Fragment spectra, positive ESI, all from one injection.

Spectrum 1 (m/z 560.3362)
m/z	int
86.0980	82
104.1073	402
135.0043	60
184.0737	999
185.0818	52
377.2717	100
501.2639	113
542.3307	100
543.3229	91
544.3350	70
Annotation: Likely formula C28H50NO8P ([M+H]+, ion C28H51NO8P+). Confidence 0.93. RT = 366 s.
Peaks:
- 377.2717 = C26H35NO+•
- 185.0818 = C9H13O4+
- 184.0737 = C5H15NO4P+
- 104.1073 = C5H14NO+

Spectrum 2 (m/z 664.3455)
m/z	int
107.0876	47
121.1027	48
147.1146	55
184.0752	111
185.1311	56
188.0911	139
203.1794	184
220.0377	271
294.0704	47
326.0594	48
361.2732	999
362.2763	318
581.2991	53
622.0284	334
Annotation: Likely formula C31H54NO12P ([M+H]+, ion C31H55NO12P+). Confidence 0.87. RT = 399 s.
Chance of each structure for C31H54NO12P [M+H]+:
- CCCCCC=CCC=CCC=CCC=CCCCC(=O)OC(CO)COP(=O)(O)OCCNCC1(O)OCC(O)C(O)C1O (in silico) (15%)
- CCCCCC=CCC=CCC=CCC=CCCCC(=O)OCC(O)COP(=O)(O)OCCNCC1(O)OCC(O)C(O)C1O (in silico) (6%)
- something else (79%)
Peaks:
- 361.2732 = C23H37O3+
- 220.0377 = C7H11NO5P+
- 203.1794 = C15H23+
- 188.0911 = C8H14NO4+
- 184.0752 = C12H10NO+

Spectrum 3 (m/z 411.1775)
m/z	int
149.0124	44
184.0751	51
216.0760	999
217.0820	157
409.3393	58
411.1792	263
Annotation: Likely formula C22H28O6 ([M+Na]+, ion C22H28NaO6+). Confidence 0.82. RT = 405 s.
Chance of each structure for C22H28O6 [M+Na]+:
- C=CCc1cc(OC)c(OC(C)C(O)c2ccc(OC)c(OC)c2)c(OC)c1 (33%)
- C=CCc1cc(OC)c(OC(C)C(OC)c2ccc(O)c(OC)c2)c(OC)c1 (22%)
- C=CCc1cc(OC)c(OC)cc1OC(C)C(O)c1ccc(OC)c(OC)c1 (in silico) (3%)
- something else (42%)
Peaks:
- 411.1792 = C22H28NaO6+ precursor
- 216.0760 = C11H13NaO3+•

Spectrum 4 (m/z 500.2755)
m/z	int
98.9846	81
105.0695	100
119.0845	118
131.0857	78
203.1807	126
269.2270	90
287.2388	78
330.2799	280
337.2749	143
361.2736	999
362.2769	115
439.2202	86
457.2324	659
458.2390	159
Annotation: Likely the lipid LPE 18:2 (C23H44NO7P, [M+Na]+). A better scan would help confirm this. Confidence 0.89. RT = 412 s.
Peaks:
- 457.2324 = C21H39NaO7P+
- 337.2749 = C21H37O3+
- 330.2799 = C22H36NO+
- 269.2270 = C20H29+
- 131.0857 = C10H11+
- 105.0695 = C8H9+

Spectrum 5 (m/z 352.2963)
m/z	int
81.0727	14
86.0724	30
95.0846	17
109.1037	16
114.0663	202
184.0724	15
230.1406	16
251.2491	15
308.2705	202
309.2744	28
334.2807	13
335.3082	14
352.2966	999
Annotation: Ion formula probably C20H38N3O2+. Confidence 0.74. RT = 413 s.
Peaks:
- 352.2966 = C20H38N3O2+ precursor
- 308.2705 = C18H34N3O+
- 251.2491 = C16H31N2+
- 114.0663 = C4H8N3O+

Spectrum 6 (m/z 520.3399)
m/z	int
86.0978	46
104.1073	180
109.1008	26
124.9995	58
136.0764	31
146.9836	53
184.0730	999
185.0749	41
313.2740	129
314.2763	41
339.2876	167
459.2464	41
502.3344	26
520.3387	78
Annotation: Tentatively the lipid LPC 18:2 (C26H50NO7P, [M+H]+). Confidence 0.54. RT = 421 s.
Peaks:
- 520.3387 = C26H51NO7P+ precursor
- 313.2740 = C19H37O3+
- 184.0730 = C5H15NO4P+
- 146.9836 = C4H4O4P+
- 124.9995 = C2H6O4P+
- 104.1073 = C5H14NO+

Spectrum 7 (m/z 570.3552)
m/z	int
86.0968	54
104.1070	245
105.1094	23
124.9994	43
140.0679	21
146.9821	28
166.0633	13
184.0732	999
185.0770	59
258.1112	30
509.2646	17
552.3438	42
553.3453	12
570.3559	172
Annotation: Likely the lipid LPC 22:5 (C30H52NO7P, [M+H]+). Confidence 0.89. RT = 424 s.
Peaks:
- 570.3559 = C30H53NO7P+ precursor
- 552.3438 = C30H51NO6P+
- 184.0732 = C5H15NO4P+
- 124.9994 = C2H6O4P+
- 104.1070 = C5H14NO+
- 86.0968 = C5H12N+

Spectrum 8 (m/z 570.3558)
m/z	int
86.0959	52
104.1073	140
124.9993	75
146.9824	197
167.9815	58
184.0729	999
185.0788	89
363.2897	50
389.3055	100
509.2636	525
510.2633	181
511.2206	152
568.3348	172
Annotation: Ion formula C30H53NO7P+; adduct and structure open. A better scan would help confirm this. RT = 429 s

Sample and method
Source given for the study: food metagenome
Mass spectrometer: maXis
Preparation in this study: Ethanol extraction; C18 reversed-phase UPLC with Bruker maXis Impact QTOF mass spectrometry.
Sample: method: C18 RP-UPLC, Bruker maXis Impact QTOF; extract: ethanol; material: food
Dataset: ONR - Human Diet - QTOF
Keywords: food
Repository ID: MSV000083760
